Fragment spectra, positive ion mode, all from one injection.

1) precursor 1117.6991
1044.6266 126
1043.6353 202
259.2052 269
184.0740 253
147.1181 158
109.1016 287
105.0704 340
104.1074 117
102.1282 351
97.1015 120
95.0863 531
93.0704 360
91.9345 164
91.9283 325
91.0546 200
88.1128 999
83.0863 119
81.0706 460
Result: By mass alone: 147.1181 C11H15+, 109.1016 C8H13+, 105.0704 C8H9+, 104.1074 C5H14NO+, 102.1282 C6H16N+, 97.1015 C7H13+, 95.0863 C7H11+, 93.0704 C7H9+, 91.0546 C7H7+, 88.1128 C5H14N+, 83.0863 C6H11+, 81.0706 C6H9+. Possible markers: 91.0546 (benzyl or tropylium). No formula scored well. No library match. Retention 883 s.

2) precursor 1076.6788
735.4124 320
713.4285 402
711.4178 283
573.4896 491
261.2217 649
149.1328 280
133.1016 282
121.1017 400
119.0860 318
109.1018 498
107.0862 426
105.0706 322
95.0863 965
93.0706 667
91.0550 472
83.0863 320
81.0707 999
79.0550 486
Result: By mass alone: 133.1016 C10H13+, 121.1017 C9H13+, 119.0860 C9H11+, 109.1018 C8H13+, 107.0862 C8H11+, 105.0706 C8H9+, 95.0863 C7H11+, 93.0706 C7H9+, 91.0550 C7H7+, 83.0863 C6H11+, 81.0707 C6H9+, 79.0550 C6H7+. Possible markers: 91.0550 (benzyl or tropylium). No formula scored well. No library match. Retention 884 s.

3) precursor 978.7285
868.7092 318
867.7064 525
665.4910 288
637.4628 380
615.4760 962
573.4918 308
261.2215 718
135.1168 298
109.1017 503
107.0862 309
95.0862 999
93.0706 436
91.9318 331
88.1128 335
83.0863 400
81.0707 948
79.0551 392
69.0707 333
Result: By mass alone: 109.1017 C8H13+, 107.0862 C8H11+, 95.0862 C7H11+, 93.0706 C7H9+, 88.1128 C5H14N+, 83.0863 C6H11+, 81.0707 C6H9+, 79.0551 C6H7+, 69.0707 C5H9+. No formula scored well. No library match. Retention 883 s.

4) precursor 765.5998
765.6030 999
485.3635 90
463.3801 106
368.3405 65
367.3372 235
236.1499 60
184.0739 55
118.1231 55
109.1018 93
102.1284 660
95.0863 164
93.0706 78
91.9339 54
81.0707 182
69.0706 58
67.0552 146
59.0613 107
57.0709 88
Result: Ion formula probably C47H82NaO6+. (p = 0.52). Retention 882 s.
Annotated peaks: 57.0709 C4H9+; 67.0552 C5H7+; 69.0706 C5H9+; 81.0707 C6H9+; 93.0706 C7H9+; 95.0863 C7H11+; 109.1018 C8H13+; 765.6030 C47H82NaO6+ (precursor)

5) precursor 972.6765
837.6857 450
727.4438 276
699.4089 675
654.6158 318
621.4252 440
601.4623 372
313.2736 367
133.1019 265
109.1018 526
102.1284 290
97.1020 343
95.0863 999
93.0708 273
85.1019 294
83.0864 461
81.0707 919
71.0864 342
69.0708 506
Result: By mass alone: 133.1019 C10H13+, 109.1018 C8H13+, 102.1284 C6H16N+, 97.1020 C7H13+, 95.0863 C7H11+, 93.0708 C7H9+, 85.1019 C6H13+, 83.0864 C6H11+, 81.0707 C6H9+, 71.0864 C5H11+, 69.0708 C5H9+. No formula scored well. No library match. Retention 883 s.

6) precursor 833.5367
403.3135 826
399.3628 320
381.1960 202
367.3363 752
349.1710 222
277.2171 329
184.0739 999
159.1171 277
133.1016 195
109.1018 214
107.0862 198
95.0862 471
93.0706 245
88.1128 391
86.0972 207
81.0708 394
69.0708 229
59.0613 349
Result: By mass alone: 133.1016 C10H13+, 109.1018 C8H13+, 107.0862 C8H11+, 95.0862 C7H11+, 93.0706 C7H9+, 88.1128 C5H14N+, 86.0972 C5H12N+, 81.0708 C6H9+, 69.0708 C5H9+, 59.0613 C2H7N2+. No formula scored well. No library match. Retention 882 s.

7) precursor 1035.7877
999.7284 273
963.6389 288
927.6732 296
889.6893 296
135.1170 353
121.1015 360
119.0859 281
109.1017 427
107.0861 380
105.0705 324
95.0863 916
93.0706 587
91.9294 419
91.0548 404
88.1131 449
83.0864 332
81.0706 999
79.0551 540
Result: By mass alone: 121.1015 C9H13+, 119.0859 C9H11+, 109.1017 C8H13+, 107.0861 C8H11+, 105.0705 C8H9+, 95.0863 C7H11+, 93.0706 C7H9+, 91.0548 C7H7+, 88.1131 C5H14N+, 83.0864 C6H11+, 81.0706 C6H9+, 79.0551 C6H7+. Possible markers: 91.0548 (benzyl or tropylium). No formula scored well. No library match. Retention 883 s.

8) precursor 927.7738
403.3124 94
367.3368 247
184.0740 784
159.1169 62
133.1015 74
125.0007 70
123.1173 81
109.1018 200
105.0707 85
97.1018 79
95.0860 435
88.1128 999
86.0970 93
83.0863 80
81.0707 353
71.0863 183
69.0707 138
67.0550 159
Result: By mass alone: 133.1015 C10H13+, 123.1173 C9H15+, 109.1018 C8H13+, 105.0707 C8H9+, 97.1018 C7H13+, 95.0860 C7H11+, 88.1128 C5H14N+, 86.0970 C5H12N+, 83.0863 C6H11+, 81.0707 C6H9+, 71.0863 C5H11+, 69.0707 C5H9+, 67.0550 C5H7+. No formula scored well. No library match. Retention 882 s.

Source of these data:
Organism or sample type: Homo sapiens
Mass spectrometer: Q-Exactive
Study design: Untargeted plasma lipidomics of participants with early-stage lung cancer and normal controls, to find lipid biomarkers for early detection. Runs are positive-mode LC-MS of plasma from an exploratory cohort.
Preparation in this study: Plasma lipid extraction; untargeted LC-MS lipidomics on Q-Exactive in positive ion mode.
Material: plasma
Method: positive mode LC-MS, Q-Exactive
Clinical group: early-stage lung cancer
Data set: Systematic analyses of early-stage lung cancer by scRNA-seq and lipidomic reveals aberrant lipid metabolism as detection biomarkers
